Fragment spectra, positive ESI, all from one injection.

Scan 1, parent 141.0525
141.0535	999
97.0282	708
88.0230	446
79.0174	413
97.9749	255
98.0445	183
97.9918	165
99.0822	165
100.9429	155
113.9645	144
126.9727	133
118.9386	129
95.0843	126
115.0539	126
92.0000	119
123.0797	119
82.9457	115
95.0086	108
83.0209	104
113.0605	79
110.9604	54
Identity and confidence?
Low-mass fragments fit 97.0282 C5H5O2+, 79.0174 C5H3O+. No formula scored well. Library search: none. tR 1.7 min.

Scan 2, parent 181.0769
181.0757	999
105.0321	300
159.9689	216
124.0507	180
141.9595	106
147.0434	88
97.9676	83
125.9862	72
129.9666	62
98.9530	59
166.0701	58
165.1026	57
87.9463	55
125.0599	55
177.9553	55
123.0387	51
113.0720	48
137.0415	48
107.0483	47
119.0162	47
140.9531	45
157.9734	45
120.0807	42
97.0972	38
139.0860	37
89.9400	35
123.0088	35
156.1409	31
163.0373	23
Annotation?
No formula scored well. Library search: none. tR 2.3 min.

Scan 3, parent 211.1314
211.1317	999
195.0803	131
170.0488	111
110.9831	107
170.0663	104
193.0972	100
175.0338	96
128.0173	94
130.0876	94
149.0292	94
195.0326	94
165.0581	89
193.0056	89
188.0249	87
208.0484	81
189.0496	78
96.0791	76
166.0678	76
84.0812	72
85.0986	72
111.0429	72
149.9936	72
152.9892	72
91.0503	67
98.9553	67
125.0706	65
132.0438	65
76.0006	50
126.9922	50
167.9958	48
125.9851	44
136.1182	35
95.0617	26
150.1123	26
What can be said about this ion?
No formula scored well. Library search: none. tR 2.5 min.

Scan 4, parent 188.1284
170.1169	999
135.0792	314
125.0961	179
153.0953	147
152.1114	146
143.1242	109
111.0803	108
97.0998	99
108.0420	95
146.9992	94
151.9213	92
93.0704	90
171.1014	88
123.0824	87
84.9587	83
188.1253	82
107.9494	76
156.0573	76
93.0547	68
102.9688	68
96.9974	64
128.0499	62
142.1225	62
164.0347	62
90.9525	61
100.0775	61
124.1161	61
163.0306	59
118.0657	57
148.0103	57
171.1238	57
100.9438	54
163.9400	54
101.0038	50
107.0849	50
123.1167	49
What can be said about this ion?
Likely formula C9H17NO3 ([M+H]+, ion C9H18NO3+). tR 3.0 min.
Peak assignments: m/z 93.0547 C3H9O3+ (C6H9N lost); m/z 93.0704 C7H9+ (C2H9NO3 lost); m/z 107.0849 C8H11+ (CH7NO3 lost); m/z 111.0803 C7H11O+ (C2H7NO2 lost); m/z 118.0657 C8H8N+ (CH10O3 lost); m/z 125.0961 C8H13O+ (CH5NO2 lost); m/z 142.1225 C8H16NO+ (CH2O2 lost); m/z 170.1169 C9H16NO2+ (H2O lost); m/z 171.1014 C9H15O3+ (NH3 lost)
Candidates for C9H17NO3 [M+H]+, with the chance of each: 0.21 8-amino-7-oxononanoic acid, CC(N)C(=O)CCCCCC(=O)O; 0.17 9-amino-9-oxononanoic acid, NC(=O)CCCCCCCC(=O)O; 0.04 9-amino-8-oxononanoic acid, NCC(=O)CCCCCCC(=O)O; 0.58 none of these

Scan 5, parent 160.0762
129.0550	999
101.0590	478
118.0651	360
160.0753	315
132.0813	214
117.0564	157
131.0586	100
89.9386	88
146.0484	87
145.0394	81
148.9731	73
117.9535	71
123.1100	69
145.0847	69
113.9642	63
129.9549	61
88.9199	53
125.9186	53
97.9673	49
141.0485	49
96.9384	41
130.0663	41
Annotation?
Best ion formula, uncertain: C10H10NO+. Possibly formed in the source. Some main peaks are unassigned, so the spectrum may be mixed. tR 3.3 min.

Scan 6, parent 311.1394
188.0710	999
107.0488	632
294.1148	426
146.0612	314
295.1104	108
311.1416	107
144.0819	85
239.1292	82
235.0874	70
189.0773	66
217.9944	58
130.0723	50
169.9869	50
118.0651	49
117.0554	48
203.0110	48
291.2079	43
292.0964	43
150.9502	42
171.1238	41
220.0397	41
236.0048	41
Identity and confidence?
[M+H]+ of C18H18N2O3; a weak lead is O=C(O)C(Cc1c[nH]c2ccccc12)NCc1ccccc1O or something close to it. A better scan would help confirm this. tR 3.6 min.
Peak assignments: m/z 107.0488 C7H7O+; m/z 117.0554 C5H9O3+; m/z 118.0651 C8H8N+; m/z 188.0710 C11H10NO2+; m/z 235.0874 C15H11N2O+ (C3H8O2 lost); m/z 311.1416 C18H19N2O3+ (precursor)

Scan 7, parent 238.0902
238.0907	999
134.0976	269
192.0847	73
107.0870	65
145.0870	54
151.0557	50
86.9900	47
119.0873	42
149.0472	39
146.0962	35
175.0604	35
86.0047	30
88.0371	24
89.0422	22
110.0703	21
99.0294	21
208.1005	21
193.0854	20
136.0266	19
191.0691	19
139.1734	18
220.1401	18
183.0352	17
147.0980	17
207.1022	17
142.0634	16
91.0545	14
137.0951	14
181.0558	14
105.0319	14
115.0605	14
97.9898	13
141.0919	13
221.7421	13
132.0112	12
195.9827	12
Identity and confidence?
Best ion formula, uncertain: C12H16NO2S+. A better scan would help confirm this. tR 3.8 min.

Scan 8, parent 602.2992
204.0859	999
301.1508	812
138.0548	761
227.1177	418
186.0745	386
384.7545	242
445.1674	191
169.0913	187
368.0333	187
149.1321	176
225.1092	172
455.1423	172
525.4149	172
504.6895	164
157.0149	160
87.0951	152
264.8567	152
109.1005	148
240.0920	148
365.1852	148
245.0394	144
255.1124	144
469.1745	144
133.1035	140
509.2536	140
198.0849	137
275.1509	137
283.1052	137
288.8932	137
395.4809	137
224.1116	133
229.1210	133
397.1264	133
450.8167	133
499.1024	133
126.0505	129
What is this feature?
Low-mass fragments fit 149.1321 C11H17+, 138.0548 C7H8NO2+, 109.1005 C8H13+. No formula scored well. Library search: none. tR 4.3 min.

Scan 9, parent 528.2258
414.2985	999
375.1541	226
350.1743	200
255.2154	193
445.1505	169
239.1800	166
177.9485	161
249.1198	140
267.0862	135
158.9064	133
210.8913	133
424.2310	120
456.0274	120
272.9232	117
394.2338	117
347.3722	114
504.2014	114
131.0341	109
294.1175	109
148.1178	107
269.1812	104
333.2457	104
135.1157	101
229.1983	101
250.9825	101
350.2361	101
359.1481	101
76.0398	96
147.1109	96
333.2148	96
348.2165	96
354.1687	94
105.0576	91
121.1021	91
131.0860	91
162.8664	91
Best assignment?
Low-mass fragments fit 131.0860 C10H11+, 131.0341 C5H7O4+, 76.0398 C2H6NO2+. No formula scored well. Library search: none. tR 4.8 min.

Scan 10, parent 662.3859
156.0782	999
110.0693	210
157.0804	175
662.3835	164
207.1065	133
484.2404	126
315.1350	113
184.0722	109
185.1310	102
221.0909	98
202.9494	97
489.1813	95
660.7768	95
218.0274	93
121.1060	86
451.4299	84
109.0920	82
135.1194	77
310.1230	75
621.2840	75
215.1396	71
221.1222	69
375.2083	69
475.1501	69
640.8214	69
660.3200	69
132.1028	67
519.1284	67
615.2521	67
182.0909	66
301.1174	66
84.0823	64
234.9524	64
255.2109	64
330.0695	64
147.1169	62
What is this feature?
Low-mass fragments fit 147.1169 C11H15+. No formula scored well. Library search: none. tR 4.8 min.

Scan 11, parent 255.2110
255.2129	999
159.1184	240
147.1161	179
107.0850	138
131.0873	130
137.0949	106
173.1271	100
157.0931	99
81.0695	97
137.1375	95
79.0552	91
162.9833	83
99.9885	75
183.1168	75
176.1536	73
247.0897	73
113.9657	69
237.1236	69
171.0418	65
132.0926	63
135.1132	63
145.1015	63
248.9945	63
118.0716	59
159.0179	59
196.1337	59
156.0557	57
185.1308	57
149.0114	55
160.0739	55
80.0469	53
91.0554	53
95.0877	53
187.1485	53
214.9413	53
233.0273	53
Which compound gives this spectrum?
Precursor loses C5H8 to 187.1485. Low-mass fragments fit 147.1161 C11H15+, 145.1015 C11H13+, 107.0850 C8H11+, 81.0695 C6H9+. No formula scored well. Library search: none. tR 4.8 min.

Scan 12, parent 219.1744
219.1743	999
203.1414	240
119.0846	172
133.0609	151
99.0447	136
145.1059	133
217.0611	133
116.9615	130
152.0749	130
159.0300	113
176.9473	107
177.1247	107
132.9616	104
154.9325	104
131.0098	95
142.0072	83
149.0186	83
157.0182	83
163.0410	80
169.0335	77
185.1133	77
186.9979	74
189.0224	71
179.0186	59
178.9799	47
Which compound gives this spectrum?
Best ion formula, uncertain: C15H23O+. This spectrum alone may not be enough to confirm it. tR 4.9 min.

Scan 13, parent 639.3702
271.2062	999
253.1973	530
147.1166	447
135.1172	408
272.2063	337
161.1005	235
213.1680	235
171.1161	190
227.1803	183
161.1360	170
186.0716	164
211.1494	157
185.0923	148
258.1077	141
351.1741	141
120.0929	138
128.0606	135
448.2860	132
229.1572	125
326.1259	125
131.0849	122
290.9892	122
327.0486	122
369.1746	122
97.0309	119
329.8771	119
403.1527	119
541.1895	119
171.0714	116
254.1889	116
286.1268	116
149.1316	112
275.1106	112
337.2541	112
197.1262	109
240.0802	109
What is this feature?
Low-mass fragments fit 171.1161 C13H15+, 147.1166 C11H15+, 135.1172 C10H15+, 131.0849 C10H11+. No formula scored well. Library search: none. tR 5.2 min.

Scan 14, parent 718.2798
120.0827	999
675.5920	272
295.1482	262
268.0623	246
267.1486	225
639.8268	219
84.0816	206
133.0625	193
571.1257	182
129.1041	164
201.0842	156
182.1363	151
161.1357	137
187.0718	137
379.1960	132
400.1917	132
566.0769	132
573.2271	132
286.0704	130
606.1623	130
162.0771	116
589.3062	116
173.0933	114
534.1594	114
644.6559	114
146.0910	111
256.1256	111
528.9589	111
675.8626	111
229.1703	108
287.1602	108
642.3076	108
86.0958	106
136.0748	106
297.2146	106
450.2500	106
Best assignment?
Low-mass fragments fit 162.0771 C7H8N5+, 86.0958 C5H12N+. No formula scored well. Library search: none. tR 5.2 min.

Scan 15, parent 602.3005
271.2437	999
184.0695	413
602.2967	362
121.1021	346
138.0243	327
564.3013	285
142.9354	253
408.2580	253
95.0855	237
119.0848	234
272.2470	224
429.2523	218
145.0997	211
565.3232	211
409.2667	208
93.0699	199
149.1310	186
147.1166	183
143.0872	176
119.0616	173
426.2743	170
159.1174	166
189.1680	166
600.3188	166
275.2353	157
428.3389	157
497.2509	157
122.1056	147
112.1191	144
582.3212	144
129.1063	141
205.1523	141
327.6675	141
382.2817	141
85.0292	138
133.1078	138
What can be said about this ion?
Low-mass fragments fit 159.1174 C12H15+, 147.1166 C11H15+, 95.0855 C7H11+, 93.0699 C7H9+. No formula scored well. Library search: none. tR 5.3 min.

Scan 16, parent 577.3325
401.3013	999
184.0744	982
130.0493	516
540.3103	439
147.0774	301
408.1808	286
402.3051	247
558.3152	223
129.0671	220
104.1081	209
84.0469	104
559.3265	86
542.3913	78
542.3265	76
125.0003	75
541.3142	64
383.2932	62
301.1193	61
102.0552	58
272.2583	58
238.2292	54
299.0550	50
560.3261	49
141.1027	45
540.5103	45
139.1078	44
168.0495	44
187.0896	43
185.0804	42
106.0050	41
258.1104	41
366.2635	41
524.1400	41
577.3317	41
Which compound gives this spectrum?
Best ion formula, uncertain: C28H51NO9P+. The selected precursor is its M+1 isotope peak. tR 5.4 min.

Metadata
Organism or sample type: Homo sapiens
Instrument: maXis 4G
Preparation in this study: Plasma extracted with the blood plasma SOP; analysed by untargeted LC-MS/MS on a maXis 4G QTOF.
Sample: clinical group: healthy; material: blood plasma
Dataset: Nobel twin study blood plasma
Tags: blood, serum, twins, NAFLD, Cirrhosis
Repository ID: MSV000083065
